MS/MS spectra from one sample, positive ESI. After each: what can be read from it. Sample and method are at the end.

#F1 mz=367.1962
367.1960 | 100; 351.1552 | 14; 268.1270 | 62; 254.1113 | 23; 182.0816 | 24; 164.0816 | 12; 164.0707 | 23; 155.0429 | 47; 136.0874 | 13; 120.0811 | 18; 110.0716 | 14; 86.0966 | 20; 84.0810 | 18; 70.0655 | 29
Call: C15H28N4NaO5+; most likely C15H28N4O5 as [M+Na]+. No structure assigned. A better scan would help confirm this. Confidence 0.84. Retention 2.1 min.

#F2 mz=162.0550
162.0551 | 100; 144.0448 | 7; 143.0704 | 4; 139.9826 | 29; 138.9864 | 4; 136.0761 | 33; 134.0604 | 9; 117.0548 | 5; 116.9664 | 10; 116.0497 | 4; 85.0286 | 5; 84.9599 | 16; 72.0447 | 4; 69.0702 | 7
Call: Peaks explained: 144.0448 C9H6NO+, 134.0604 C8H8NO+. C9H8NO2+; most likely C9H7NO2 as [M+H]+. No structure assigned. Retention 2.1 min.

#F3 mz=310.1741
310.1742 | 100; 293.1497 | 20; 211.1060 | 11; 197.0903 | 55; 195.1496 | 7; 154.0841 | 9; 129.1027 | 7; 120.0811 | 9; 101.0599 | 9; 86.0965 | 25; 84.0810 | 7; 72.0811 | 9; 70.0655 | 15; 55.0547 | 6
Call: Peaks explained: 211.1060 C8H16N2NaO3+, 197.0903 C7H14N2NaO3+, 86.0965 C5H12N+, 70.0655 C4H8N+. C13H25N3NaO4+; most likely C13H25N3O4 as [M+Na]+. No structure assigned. Confidence 0.81. Retention 2.1 min.

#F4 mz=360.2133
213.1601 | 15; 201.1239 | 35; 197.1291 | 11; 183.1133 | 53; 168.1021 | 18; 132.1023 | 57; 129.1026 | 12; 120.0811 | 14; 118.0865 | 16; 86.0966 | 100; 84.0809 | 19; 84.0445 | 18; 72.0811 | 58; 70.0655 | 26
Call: C16H30N3O6+; most likely C16H29N3O6 as [M+H]+. No structure assigned. A better scan would help confirm this. Confidence 0.89. Retention 2.1 min.
Candidates for C16H29N3O6 [M+H]+, with the chance of each: Glu-Ile-Val, CCC(C)C(NC(=O)C(N)CCC(=O)O)C(=O)NC(C(=O)O)C(C)C, p=0.28; Glu-Leu-Val, CC(C)CC(NC(=O)C(N)CCC(=O)O)C(=O)NC(C(=O)O)C(C)C, p=0.07; none of these, p=0.65

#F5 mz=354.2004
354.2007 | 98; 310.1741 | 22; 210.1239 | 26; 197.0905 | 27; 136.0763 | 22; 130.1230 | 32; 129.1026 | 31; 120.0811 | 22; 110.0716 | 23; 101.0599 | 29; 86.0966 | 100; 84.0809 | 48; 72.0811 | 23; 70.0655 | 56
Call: C15H29N3NaO5+; most likely C15H29N3O5 as [M+Na]+. No structure assigned. This ion alone may not settle the call. Confidence 0.86. Retention 2.1 min.

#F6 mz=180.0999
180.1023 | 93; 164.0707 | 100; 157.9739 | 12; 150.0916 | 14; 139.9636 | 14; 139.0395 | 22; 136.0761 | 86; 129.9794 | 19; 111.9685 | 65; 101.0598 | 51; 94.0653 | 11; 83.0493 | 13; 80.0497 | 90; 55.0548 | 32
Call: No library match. No confident formula. Low-mass fragments fit 136.0761 C8H10NO+, 101.0598 C5H9O2+, 83.0493 C5H7O+, 55.0548 C4H7+. Commonly read as 136.0761 (tyrosine immonium), though other structures fit. Retention 2.1 min.

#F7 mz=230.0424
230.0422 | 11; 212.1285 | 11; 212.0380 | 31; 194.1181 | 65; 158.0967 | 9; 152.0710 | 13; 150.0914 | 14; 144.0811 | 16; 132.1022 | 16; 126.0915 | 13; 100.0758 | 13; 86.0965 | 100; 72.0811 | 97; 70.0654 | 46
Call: The ion is C10H9NNaO4+. This ion alone may not settle the call. Much of the strong signal is not assigned to this ion. Retention 2.1 min.

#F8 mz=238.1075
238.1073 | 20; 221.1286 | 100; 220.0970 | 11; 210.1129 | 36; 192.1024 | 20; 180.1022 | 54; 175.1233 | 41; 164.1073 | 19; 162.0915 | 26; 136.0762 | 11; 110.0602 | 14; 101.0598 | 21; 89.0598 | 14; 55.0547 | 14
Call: Tentative composition C12H16NO4+. Confidence 0.62. Retention 2.1 min.

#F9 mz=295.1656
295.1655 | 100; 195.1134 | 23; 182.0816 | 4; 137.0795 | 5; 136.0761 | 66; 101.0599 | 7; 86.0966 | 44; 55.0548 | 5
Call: Fragment formulas: 195.1134 C10H15N2O2+, 136.0761 C8H10NO+, 101.0599 C5H9O2+, 86.0966 C5H12N+. [M+H]+ of C15H22N2O4; probably H-Tyr-Leu-OH, CC(C)CC(NC(=O)C(N)Cc1ccc(O)cc1)C(=O)O or a near isomer. Class: Carboxylic acids and derivatives. Confidence 0.84. Retention 2.1 min.
Candidates for C15H22N2O4 [M+H]+, with the chance of each: H-Tyr-Ile-OH, CCC(C)C(NC(=O)C(N)Cc1ccc(O)cc1)C(=O)O, p=0.15; H-Tyr-Leu-OH, CC(C)CC(NC(=O)C(N)Cc1ccc(O)cc1)C(=O)O, p=0.09; none of these, p=0.76

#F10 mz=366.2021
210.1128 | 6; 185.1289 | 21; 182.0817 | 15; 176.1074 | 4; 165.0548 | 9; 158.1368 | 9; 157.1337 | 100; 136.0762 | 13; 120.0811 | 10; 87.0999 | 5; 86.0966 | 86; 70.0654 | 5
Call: Peaks explained: 157.1337 C8H17N2O+, 86.0966 C5H12N+. [M+H]+ of C18H27N3O5; a weak lead is Ala-Ile-Tyr, CCC(C)C(NC(=O)C(C)N)C(=O)NC(Cc1ccc(O)cc1)C(=O)O or something close to it. Class: Polypeptides. Confidence 0.52. Retention 2.1 min.
Candidates for C18H27N3O5 [M+H]+, with the chance of each: Ile-Ala-Tyr, CCC(C)C(N)C(=O)NC(C)C(=O)NC(Cc1ccc(O)cc1)C(=O)O, p=0.17; Ala-Ile-Tyr, CCC(C)C(NC(=O)C(C)N)C(=O)NC(Cc1ccc(O)cc1)C(=O)O, p=0.10; Leu-Ala-Tyr, CC(C)CC(N)C(=O)NC(C)C(=O)NC(Cc1ccc(O)cc1)C(=O)O, p=0.06; none of these, p=0.67

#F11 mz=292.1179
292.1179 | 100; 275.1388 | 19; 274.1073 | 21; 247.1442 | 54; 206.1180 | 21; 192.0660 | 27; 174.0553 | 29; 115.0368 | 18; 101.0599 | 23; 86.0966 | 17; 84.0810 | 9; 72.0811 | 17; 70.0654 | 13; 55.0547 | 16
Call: The ion is C15H18NO5+. A better scan would help confirm this. Confidence 0.94. Retention 2.1 min.

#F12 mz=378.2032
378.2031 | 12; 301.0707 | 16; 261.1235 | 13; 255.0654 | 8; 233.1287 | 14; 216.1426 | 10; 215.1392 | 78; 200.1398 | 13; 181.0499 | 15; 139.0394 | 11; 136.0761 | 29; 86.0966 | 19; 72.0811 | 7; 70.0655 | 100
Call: Assigned ions: 215.1392 C10H19N2O3+, 136.0761 C8H10NO+, 86.0966 C5H12N+, 70.0655 C4H8N+. [M+H]+ of C19H27N3O5; a weak lead is Tyr-Pro-Val, CC(C)C(NC(=O)C1CCCN1C(=O)C(N)Cc1ccc(O)cc1)C(=O)O or something close to it. Confidence 0.55. Retention 2.2 min.
Candidates for C19H27N3O5 [M+H]+, with the chance of each: Tyr-Pro-Val, CC(C)C(NC(=O)C1CCCN1C(=O)C(N)Cc1ccc(O)cc1)C(=O)O, p=0.55; none of these, p=0.45

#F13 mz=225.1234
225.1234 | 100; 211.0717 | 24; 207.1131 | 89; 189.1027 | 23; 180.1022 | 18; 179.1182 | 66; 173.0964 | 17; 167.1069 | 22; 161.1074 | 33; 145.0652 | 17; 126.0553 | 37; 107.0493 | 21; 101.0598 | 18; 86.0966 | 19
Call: The ion is C11H17N2O3+. A better scan would help confirm this. Confidence 0.97. Retention 2.2 min.

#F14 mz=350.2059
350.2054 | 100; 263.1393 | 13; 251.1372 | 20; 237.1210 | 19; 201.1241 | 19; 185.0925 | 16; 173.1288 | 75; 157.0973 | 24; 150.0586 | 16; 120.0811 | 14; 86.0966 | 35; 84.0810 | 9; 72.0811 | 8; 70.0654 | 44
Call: [M+Na]+ of C16H29N3O4; a weak lead is CCC(C)C(NC(=O)C1CCCN1C(=O)C(N)C(C)C)C(=O)O or something close to it. This ion alone may not settle the call. Confidence 0.51. Retention 2.2 min.

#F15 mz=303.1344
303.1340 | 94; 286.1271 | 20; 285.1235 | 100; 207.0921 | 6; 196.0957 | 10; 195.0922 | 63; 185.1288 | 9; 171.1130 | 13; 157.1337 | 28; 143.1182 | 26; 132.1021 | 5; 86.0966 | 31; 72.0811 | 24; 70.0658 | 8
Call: Main product ions: 285.1235 C16H17N2O3+, 195.0922 C13H11N2+, 86.0966 C5H12N+, 72.0811 C4H10N+. [M+H]+ of C16H18N2O4; best candidate, uncertain: Aspergillspin B, OCC(O)C(O)CC(O)c1nccc2c1[nH]c1ccccc12. Confidence 0.62. Retention 2.2 min.
Candidates for C16H18N2O4 [M+H]+, with the chance of each: Aspergillspin B, OCC(O)C(O)CC(O)c1nccc2c1[nH]c1ccccc12, p=0.62; none of these, p=0.38

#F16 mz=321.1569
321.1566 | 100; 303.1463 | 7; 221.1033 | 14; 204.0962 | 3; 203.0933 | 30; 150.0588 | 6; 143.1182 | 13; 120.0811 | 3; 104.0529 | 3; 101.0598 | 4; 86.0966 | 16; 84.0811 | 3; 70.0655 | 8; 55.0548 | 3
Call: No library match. No confident formula. Losses from the precursor: H2O to 303.1463. Low-mass fragments fit 143.1182 C7H15N2O+, 120.0811 C8H10N+, 101.0598 C5H9O2+, 86.0966 C5H12N+, 84.0811 C5H10N+, 70.0655 C4H8N+, 55.0548 C4H7+. Commonly read as 86.0966 (leucine or isoleucine immonium), 70.0655 (proline immonium), though other structures fit. Retention 2.2 min.

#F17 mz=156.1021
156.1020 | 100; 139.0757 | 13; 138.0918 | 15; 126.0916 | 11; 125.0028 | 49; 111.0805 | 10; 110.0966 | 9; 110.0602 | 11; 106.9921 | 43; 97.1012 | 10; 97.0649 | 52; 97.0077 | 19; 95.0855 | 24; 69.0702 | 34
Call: C8H14NO2+; most likely C8H13NO2 as [M+H]+. No structure assigned. Confidence 0.79. Retention 2.2 min.

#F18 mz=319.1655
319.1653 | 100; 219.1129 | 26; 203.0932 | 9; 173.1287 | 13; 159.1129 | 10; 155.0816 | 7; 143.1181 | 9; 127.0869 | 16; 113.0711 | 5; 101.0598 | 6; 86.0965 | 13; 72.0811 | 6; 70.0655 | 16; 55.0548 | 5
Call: C17H23N2O4+; most likely C17H22N2O4 as [M+H]+. No structure assigned. A better scan would help confirm this. Confidence 0.73. Retention 2.2 min.

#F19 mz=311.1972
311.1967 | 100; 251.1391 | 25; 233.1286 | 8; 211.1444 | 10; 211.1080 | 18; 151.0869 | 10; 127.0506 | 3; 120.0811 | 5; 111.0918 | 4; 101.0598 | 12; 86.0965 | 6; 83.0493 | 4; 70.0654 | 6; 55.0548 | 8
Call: Tentative composition C16H27N2O4+. The call may need more than this one scan. Confidence 0.56. Retention 2.2 min.

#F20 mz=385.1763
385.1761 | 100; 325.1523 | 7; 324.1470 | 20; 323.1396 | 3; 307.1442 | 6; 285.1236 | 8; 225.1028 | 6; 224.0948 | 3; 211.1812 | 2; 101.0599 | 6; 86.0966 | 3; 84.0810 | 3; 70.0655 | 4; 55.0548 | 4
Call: C21H25N2O5+; most likely C21H24N2O5 as [M+H]+. No structure assigned. A better scan would help confirm this. Confidence 0.72. Retention 2.2 min.
Candidates for C21H21NO5 [M+NH4]+, with the chance of each: (4-oxo-3-phenoxychromen-7-yl) 2-amino-3-methylpentanoate, CCC(C)C(N)C(=O)Oc1ccc2c(=O)c(Oc3ccccc3)coc2c1, p=0.11; none of these, p=0.89

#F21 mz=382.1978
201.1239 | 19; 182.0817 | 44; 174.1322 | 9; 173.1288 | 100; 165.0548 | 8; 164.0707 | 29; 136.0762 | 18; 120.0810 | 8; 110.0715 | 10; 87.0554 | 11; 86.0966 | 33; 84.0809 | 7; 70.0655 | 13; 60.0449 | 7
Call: Fragment formulas: 201.1239 C9H17N2O3+, 182.0817 C9H12NO3+, 173.1288 C8H17N2O2+, 164.0707 C9H10NO2+, 136.0762 C8H10NO+, 86.0966 C5H12N+. C18H28N3O6+; most likely C18H27N3O6 as [M+H]+. No structure assigned. Class: Polypeptides. Confidence 0.98. Retention 2.2 min.
Candidates for C18H27N3O6 [M+H]+, with the chance of each: Ser-Leu-Tyr, CC(C)CC(NC(=O)C(N)CO)C(=O)NC(Cc1ccc(O)cc1)C(=O)O, p=0.30; Ser-Ile-Tyr, CCC(C)C(NC(=O)C(N)CO)C(=O)NC(Cc1ccc(O)cc1)C(=O)O, p=0.12; none of these, p=0.58

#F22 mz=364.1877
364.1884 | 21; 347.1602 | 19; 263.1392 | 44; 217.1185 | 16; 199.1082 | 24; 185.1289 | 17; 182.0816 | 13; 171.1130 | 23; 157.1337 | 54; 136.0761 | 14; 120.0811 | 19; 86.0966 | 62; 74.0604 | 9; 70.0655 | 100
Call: Fragments: 263.1392 C14H19N2O3+, 157.1337 C8H17N2O+, 86.0966 C5H12N+, 70.0655 C4H8N+. [M+H]+ of C18H25N3O5; probably Thr-Pro-Phe, CC(O)C(N)C(=O)N1CCCC1C(=O)NC(Cc1ccccc1)C(=O)O or a near isomer. Class: Polypeptides. Confidence 0.70. Retention 2.3 min.
Candidates for C18H25N3O5 [M+H]+, with the chance of each: Thr-Pro-Phe, CC(O)C(N)C(=O)N1CCCC1C(=O)NC(Cc1ccccc1)C(=O)O, p=0.70; none of these, p=0.30

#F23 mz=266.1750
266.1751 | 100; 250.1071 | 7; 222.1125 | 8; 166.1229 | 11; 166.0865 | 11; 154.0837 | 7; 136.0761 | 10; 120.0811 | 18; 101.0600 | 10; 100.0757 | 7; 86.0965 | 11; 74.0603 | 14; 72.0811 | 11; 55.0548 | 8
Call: Fragment formulas: 166.1229 C10H16NO+, 166.0865 C9H12NO2+, 120.0811 C8H10N+, 86.0965 C5H12N+, 74.0603 C3H8NO+, 72.0811 C4H10N+. Likely oxprenolol, C=CCOc1ccccc1OCC(O)CNC(C)C (C15H23NO3, [M+H]+). Confidence 0.78. Retention 2.3 min.
Candidates for C15H23NO3 [M+H]+, with the chance of each: oxprenolol, C=CCOc1ccccc1OCC(O)CNC(C)C, p=0.78; none of these, p=0.22

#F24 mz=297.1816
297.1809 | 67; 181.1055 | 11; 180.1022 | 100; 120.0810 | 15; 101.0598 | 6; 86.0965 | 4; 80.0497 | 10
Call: Tentative composition C15H25N2O4+. This ion alone may not settle the call. Confidence 0.69. Retention 2.3 min.

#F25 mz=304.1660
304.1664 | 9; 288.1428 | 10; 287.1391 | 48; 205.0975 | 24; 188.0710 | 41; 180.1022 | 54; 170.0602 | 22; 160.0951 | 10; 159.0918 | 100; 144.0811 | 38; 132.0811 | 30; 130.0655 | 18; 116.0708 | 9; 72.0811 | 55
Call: Fragments: 287.1391 C16H19N2O3+, 188.0710 C11H10NO2+, 180.1022 C10H14NO2+, 159.0918 C10H11N2+, 144.0811 C10H10N+, 72.0811 C4H10N+. [M+H]+ of C16H21N3O3; probably Val-trp, CC(C)C(N)C(=O)NC(Cc1c[nH]c2ccccc12)C(=O)O or a near isomer. Class: Carboxylic acids and derivatives. Confidence 0.73. Retention 2.3 min.
Candidates for C16H21N3O3 [M+H]+, with the chance of each: Val-trp, CC(C)C(N)C(=O)NC(Cc1c[nH]c2ccccc12)C(=O)O, p=0.73; tryptophylvaline, CC(C)C(NC(=O)C(N)Cc1c[nH]c2ccccc12)C(=O)O, p=0.04; 2-(2-aminopentanoylamino)-3-(1H-indol-3-yl)propanoic acid, CCCC(N)C(=O)NC(Cc1c[nH]c2ccccc12)C(=O)O, p=0.03; none of these, p=0.20

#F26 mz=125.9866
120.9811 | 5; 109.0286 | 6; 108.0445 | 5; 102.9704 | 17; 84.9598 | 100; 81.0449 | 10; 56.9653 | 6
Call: Likely calcium adduct ion: CaC3H4NO2+. Confidence 0.65. Retention 2.3 min.

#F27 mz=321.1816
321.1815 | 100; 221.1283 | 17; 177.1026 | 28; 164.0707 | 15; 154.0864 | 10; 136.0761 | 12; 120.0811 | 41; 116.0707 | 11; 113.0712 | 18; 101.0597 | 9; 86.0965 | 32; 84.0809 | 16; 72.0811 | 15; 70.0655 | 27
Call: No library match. Tentative formulas, best first: C17H25N2O4+ (92% of fragment height). Low-mass fragments fit 136.0761 C8H10NO+, 120.0811 C8H10N+, 116.0707 C5H10NO2+, 113.0712 C5H9N2O+, 86.0965 C5H12N+, 84.0809 C5H10N+, 72.0811 C4H10N+, 70.0655 C4H8N+. Commonly read as 136.0761 (tyrosine immonium), 120.0811 (phenylalanine immonium), 86.0965 (leucine or isoleucine immonium), though other structures fit. Retention 2.3 min.

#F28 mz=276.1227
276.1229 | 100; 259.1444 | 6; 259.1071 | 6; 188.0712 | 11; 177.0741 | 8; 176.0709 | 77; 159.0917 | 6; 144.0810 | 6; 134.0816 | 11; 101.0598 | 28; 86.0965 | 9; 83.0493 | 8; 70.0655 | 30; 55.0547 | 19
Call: Tentative composition C15H18NO4+. A better scan would help confirm this. Confidence 0.66. Retention 2.3 min.

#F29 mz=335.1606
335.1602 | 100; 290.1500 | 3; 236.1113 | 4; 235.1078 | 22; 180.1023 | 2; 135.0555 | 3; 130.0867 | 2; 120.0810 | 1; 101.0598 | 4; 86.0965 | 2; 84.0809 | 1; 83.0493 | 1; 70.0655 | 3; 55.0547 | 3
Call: Tentative composition C17H23N2O5+. A better scan would help confirm this. Confidence 0.76. Retention 2.3 min.

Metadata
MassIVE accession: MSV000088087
